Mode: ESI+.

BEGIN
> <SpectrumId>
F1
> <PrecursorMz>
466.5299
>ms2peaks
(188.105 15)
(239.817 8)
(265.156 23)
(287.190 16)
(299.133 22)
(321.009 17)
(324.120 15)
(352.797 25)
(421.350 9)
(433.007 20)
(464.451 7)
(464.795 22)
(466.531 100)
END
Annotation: Best ion formula, uncertain: C32H68N+. A better scan would help confirm this. Some main peaks are unassigned, so the spectrum may be mixed. RT 9.8 min.

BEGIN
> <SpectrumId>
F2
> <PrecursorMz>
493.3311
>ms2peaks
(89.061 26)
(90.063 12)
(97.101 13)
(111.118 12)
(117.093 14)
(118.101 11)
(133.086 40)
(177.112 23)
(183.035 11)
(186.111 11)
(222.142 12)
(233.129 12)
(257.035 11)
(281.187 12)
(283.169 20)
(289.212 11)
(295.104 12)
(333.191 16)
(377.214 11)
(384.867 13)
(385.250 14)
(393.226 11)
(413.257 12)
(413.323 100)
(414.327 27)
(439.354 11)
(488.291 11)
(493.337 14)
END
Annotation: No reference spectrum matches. No confident formula. By mass alone: 111.118 C8H15+, 97.101 C7H13+, 89.061 C4H9O2+. RT 7.1 min.

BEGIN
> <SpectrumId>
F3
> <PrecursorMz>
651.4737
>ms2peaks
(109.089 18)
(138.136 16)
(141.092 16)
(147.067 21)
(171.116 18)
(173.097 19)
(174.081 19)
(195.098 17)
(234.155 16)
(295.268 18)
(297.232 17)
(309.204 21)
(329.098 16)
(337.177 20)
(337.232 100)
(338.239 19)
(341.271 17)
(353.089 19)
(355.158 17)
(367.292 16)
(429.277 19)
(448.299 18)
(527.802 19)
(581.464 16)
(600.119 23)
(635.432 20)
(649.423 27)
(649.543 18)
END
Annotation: Composition C36H68NaO8+; not identified further. This ion alone may not settle the call. RT 6.5 min.

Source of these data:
Source: Homo sapiens
MS platform: maXis
Clinical group: healthy
Method: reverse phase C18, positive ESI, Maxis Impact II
Material: skin swab, upper back
Time: Week 9
Project: Lululemon clothes study
Tags: clothes, beauty
Repository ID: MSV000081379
